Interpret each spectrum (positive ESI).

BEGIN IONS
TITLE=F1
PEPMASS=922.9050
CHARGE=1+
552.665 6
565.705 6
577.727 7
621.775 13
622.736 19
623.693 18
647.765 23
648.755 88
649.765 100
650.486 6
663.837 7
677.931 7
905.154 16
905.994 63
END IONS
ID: Ion formula probably C59H118NO5+. What was isolated is the M+2 isotope of that ion. Retention 74.0 min.

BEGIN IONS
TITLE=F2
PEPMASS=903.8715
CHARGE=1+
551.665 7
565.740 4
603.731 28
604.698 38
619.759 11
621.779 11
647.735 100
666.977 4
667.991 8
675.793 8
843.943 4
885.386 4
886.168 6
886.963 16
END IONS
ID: Ion formula probably C59H115O5+. A better scan would help confirm this. Much of the strong signal is not assigned to this ion. Retention 74.2 min.

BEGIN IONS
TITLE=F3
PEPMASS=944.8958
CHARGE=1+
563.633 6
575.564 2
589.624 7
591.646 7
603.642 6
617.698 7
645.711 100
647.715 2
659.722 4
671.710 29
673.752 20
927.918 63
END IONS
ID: Ion formula probably C61H118NO5+. A better scan would help confirm this. Retention 73.4 min.

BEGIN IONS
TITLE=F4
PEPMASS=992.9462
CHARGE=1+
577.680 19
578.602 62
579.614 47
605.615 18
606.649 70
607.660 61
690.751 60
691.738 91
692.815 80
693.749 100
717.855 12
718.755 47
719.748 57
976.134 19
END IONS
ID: Ion formula probably C63H124NO6+. What was isolated is the M+2 isotope of that ion. Retention 74.3 min.

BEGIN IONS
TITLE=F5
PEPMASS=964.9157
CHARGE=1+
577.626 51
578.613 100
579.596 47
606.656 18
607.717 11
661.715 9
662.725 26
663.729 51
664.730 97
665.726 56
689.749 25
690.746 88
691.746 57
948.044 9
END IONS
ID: Ion formula probably C61H120NO6+. What was isolated is the M+2 isotope of that ion. Retention 73.7 min.

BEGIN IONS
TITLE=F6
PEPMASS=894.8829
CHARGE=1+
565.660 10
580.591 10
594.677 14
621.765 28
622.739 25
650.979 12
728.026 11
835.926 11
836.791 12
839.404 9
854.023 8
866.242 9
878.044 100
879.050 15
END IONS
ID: Ion formula probably C57H116NO5+. A better scan would help confirm this. Much of the strong signal is not assigned to this ion. Retention 74.2 min.

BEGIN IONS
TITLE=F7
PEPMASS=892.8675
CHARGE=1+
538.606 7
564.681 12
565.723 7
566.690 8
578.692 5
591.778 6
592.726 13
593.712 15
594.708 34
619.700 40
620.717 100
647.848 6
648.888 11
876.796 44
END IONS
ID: Ion formula probably C57H114NO5+. A better scan would help confirm this. Retention 73.5 min.

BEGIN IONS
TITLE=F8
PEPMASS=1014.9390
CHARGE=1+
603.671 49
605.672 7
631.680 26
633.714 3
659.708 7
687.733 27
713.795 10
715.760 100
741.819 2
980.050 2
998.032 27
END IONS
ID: The ion is C65H124NO6+. A better scan would help confirm this. Retention 73.6 min.

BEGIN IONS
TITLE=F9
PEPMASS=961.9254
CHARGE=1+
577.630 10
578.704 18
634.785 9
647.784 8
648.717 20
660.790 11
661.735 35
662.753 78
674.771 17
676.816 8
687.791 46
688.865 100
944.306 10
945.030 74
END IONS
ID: Ion formula probably C61H121N2O5+. Another ion of the same compound would help confirm this. Retention 74.2 min.

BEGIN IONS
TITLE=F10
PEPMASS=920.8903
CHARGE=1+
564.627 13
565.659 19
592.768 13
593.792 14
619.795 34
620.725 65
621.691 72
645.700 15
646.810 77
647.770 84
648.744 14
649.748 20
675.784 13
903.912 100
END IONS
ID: Ion formula probably C59H116NO5+. What was isolated is the M+2 isotope of that ion. Retention 73.5 min.

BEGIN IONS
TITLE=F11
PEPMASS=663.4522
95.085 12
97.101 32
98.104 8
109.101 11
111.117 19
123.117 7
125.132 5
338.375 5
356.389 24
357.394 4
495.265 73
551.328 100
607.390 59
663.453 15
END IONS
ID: Neutral losses: C4H8 to 607.390. Main product ions: 607.390 C38H56O4P+, 551.328 C34H48O4P+, 495.265 C30H40O4P+, 111.117 C8H15+, 97.101 C7H13+, 95.085 C7H11+. Tentatively Tris(2,4-di-tert-butylphenyl)phosphate, CC(C)(C)c1ccc(OP(=O)(Oc2ccc(C(C)(C)C)cc2C(C)(C)C)Oc2ccc(C(C)(C)C)cc2C(C)(C)C)c(C(C)(C)C)c1 (C42H63O4P, [M+H]+). Retention 74.3 min.
Structure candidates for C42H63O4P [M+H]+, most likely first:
- Tris(2,4-di-tert-butylphenyl)phosphate, CC(C)(C)c1ccc(OP(=O)(Oc2ccc(C(C)(C)C)cc2C(C)(C)C)Oc2ccc(C(C)(C)C)cc2C(C)(C)C)c(C(C)(C)C)c1 (0.63)
- none of these (0.37)

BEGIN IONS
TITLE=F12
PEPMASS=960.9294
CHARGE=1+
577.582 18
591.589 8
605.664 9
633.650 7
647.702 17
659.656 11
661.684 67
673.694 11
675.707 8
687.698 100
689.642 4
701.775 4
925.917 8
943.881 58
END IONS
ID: Main product ions: 687.698 C47H91O2+, 661.684 C45H89O2+. Ion formula probably C62H122NO5+. Retention 74.3 min.
Structure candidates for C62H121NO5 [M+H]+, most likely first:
- CCCCCCCCCCCCCCCCCCCCCCCCC=CC(O)C(CO)NC(=O)CCCCCCCCCCCCCCCCOC(=O)CCCCCCCCCCCCCCC (0.06)
- CCCCCCCCCCCCCCCCCCCCCCCC=CC(O)C(CO)NC(=O)CCCCCCCCCCCCCCCCCOC(=O)CCCCCCCCCCCCCCC (0.05)
- CCCCCCCCCCCCCCCCCCCCCCCCCC=CC(O)C(CO)NC(=O)CCCCCCCCCCCCCCCOC(=O)CCCCCCCCCCCCCCC (0.04)
- CCCCCCCCCCCCCCCCCCCCCC=CC(O)C(CO)NC(=O)CCCCCCCCCCCCCCCCCCCOC(=O)CCCCCCCCCCCCCCC (0.04)
- none of these (0.81)

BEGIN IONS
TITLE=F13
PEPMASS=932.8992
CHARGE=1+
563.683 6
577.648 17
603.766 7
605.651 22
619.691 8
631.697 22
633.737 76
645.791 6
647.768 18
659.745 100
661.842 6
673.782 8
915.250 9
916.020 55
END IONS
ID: Ion formula probably C60H118NO5+. Retention 73.7 min.

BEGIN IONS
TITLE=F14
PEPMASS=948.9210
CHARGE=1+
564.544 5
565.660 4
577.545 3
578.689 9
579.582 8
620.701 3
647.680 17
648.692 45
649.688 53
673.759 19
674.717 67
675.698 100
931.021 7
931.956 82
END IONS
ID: Ion formula probably C61H120NO5+. What was isolated is the M+2 isotope of that ion. Retention 73.9 min.

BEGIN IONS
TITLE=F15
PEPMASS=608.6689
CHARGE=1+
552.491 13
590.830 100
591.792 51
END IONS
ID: Reads as inorganic or metal-containing ion. A better scan would help confirm this. Retention 74.2 min.

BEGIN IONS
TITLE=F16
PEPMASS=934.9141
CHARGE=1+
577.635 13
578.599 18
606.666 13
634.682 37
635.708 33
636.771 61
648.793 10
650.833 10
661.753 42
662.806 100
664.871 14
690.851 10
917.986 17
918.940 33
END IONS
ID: Ion formula probably C60H120NO5+. A better scan would help confirm this. Retention 74.4 min.

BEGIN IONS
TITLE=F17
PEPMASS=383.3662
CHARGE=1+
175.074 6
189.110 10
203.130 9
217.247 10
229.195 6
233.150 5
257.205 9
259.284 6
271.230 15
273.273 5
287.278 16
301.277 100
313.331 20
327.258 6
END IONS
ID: The ion is C28H47+. A better scan would help confirm this. Much of the strong signal is not assigned to this ion. Retention 73.8 min.

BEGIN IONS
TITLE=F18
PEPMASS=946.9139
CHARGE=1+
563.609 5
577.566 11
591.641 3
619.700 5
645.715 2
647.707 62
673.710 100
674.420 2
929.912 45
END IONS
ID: Ion formula probably C61H120NO5+. A better scan would help confirm this. Retention 73.9 min.

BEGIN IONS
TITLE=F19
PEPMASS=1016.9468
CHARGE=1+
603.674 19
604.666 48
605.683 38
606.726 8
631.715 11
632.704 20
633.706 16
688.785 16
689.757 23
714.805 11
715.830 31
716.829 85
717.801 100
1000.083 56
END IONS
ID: Ion formula probably C65H124NO6+. What was isolated is the M+2 isotope of that ion. Retention 73.7 min.

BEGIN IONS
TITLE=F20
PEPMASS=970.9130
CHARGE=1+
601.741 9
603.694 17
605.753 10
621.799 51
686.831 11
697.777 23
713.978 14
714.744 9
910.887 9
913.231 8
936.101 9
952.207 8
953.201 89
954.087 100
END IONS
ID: Ion formula probably C63H120NO5+. A better scan would help confirm this. Retention 73.8 min.

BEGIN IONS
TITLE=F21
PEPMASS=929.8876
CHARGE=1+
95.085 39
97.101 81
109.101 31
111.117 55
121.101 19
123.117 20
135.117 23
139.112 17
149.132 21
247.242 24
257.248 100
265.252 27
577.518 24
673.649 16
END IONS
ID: Peaks explained: 257.248 C16H33O2+, 111.117 C8H15+, 97.101 C7H13+. Likely formula C61H116O5 ([M+H]+, ion C61H117O5+). Retention 74.0 min.

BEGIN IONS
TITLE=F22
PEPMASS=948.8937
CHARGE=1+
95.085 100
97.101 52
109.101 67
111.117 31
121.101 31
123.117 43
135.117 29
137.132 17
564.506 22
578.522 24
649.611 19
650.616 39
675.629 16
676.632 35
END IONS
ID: Fragment formulas: 109.101 C8H13+, 95.085 C7H11+. Likely formula C60H114O6 ([M+NH4]+, ion C60H118NO6+). Retention 73.4 min.

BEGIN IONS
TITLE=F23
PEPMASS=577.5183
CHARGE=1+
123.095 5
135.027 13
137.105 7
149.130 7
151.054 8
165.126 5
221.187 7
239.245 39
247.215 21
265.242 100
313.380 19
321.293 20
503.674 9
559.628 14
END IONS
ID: Ion formula probably C37H69O4+. Much of the strong signal is not assigned to this ion. Retention 73.6 min.

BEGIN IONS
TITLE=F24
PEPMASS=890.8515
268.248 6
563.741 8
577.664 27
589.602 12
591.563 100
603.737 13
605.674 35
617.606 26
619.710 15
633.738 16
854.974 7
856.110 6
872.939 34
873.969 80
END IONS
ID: Fragment formulas: 619.710 C44H91+, 577.664 C41H85+. Ion formula probably C57H112NO5+. Retention 73.5 min.

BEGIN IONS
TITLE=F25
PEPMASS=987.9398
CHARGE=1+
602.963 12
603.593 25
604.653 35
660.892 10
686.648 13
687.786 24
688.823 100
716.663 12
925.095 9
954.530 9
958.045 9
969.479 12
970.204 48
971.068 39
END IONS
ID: Ion formula probably C63H123N2O5+. Another ion of the same compound would help confirm this. Retention 74.0 min.

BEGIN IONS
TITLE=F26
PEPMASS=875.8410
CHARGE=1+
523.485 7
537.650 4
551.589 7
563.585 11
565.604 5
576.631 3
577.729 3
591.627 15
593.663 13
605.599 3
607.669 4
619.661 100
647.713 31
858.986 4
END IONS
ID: Ion formula probably C57H111O5+. A better scan would help confirm this. Retention 73.6 min.

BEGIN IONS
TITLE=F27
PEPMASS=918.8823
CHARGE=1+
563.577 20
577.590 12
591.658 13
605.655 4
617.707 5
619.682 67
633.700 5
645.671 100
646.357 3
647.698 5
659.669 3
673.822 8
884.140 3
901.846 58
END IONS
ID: Ion formula probably C59H116NO5+. A better scan would help confirm this. Retention 73.4 min.

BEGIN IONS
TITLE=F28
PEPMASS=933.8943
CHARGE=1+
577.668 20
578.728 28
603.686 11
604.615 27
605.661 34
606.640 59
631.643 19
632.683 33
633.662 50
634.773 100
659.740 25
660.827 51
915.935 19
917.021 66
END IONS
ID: Ion formula probably C59H117N2O5+. A better scan would help confirm this. Retention 73.6 min.

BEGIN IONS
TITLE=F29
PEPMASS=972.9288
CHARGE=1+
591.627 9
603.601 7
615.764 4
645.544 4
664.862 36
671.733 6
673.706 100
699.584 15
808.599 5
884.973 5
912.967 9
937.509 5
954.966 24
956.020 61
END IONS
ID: Ion formula probably C63H122NO5+. A better scan would help confirm this. Retention 73.9 min.

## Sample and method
Source: Homo sapiens
Instrument: LTQ Orbitrap Velos
Study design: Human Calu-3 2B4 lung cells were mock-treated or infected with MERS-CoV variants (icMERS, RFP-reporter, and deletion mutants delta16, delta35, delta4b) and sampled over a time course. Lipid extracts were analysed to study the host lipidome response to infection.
Method: lipidomics, positive mode
Treatment: mock infection
Material: Calu-3 2B4 cells
Time: 0 hours
Project: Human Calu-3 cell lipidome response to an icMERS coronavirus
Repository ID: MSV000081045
